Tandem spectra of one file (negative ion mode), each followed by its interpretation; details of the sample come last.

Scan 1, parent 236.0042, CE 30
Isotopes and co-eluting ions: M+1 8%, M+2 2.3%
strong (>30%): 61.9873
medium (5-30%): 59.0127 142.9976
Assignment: Candidate ion formulas, none certain: C6H6NO9- (79% of fragment height). Assuming C6H6NO9-: assigned ions: 142.9976 C5H3O5-, 59.0127 C2H3O2-. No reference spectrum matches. tR 6.8 min.

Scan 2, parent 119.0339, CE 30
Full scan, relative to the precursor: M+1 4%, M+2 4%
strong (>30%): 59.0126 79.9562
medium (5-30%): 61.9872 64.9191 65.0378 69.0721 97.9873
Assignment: Likely inorganic or metal-containing ion. This scan alone may not settle the call. tR 6.8 min.

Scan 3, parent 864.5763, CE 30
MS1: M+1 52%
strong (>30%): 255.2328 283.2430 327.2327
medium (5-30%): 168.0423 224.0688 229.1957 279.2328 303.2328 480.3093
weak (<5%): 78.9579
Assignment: Composition C48H83NO10P-; not identified further. Class: Glycerophospholipids. tR 6.8 min.
Fragment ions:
  m/z 78.9579 O3P-
  m/z 168.0423 C4H11NO4P-
  m/z 224.0688 C7H15NO5P-
  m/z 229.1957 C17H25-
  m/z 480.3093 C30H42NO4-

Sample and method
Organism: Mus musculus
Mass spectrometer: Thermo Q Exactive HF-X Orbitrap
Sample metadata: method: HILIC negative mode; treatment: fasting 18 h; genotype: hepatic Pptc7 knockout; extract: acetonitrile/methanol/water 4/4/2; material: Liver; chromatography: HILIC; Merck ZIC-HILIC (2.1x100 mm, 3.5 μm)
Project: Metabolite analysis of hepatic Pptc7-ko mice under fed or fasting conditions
